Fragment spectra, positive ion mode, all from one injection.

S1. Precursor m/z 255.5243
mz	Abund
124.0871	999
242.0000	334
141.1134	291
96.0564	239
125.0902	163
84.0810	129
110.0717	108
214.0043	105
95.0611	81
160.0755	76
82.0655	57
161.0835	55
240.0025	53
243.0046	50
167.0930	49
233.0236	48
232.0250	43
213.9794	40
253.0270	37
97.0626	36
No formula scored well. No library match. Retention 283 s.

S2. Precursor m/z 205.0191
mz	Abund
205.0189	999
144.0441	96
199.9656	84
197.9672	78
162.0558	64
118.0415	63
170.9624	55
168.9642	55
Reads as inorganic or metal-containing ion. A better scan would help confirm this. Retention 292 s.

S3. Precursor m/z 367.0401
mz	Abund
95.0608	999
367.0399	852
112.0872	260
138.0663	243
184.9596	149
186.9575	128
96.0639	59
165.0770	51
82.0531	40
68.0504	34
Assigned ions: 112.0872 C5H10N3+, 95.0608 C5H7N2+. Tentatively O=C(NCCc1cnc[nH]1)C(Cc1ccc(O)c(Br)c1)=NO (C14H15BrN4O3, [M+H]+). Retention 291 s.
Ranked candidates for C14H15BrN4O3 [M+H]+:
O=C(NCCc1cnc[nH]1)C(Cc1ccc(O)c(Br)c1)=NO (0.55)
not listed (0.45)

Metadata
Organism: Pseudoceratina (sponge)
This injection: extract: dichloromethane-methanol (1:1); material: frozen sponge tissue; method: C18 reversed phase, positive ESI, Bruker ImpactII Qq-TOF
Project: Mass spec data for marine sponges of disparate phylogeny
